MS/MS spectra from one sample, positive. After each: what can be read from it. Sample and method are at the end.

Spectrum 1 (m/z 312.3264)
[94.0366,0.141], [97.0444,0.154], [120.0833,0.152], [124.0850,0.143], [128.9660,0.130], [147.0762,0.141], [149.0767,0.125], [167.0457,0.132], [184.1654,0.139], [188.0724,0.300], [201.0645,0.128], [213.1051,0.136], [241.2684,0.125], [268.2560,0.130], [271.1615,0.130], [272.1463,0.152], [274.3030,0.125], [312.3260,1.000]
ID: Ion formula probably C20H42NO+. This spectrum alone may not be enough to confirm it. Some main peaks are unassigned, so the spectrum may be mixed. RT 9.6 min.

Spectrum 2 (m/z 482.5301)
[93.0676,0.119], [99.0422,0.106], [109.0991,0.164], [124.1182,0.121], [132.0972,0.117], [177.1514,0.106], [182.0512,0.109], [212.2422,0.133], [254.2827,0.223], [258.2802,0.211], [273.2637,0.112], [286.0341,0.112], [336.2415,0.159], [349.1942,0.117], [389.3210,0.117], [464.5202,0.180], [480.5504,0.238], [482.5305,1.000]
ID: Ion formula probably C32H68NO+. This scan alone may not settle the call. RT 9.8 min.

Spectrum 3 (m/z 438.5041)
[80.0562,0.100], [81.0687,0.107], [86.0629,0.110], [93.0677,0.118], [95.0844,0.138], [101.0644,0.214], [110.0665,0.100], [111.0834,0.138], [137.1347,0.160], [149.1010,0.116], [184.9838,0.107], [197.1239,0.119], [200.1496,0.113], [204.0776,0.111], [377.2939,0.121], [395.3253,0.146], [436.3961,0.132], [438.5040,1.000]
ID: Ion formula probably C30H64N+. This scan alone may not settle the call. Some main peaks are unassigned, so the spectrum may be mixed. RT 9.9 min.

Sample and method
Organism or sample type: Pseudomonas aeruginosa
Acquired on: maXis
Strain: PA14
Treatment: bicarbonate
Data set: Bicarbonate and Pseudomonas 3D
MassIVE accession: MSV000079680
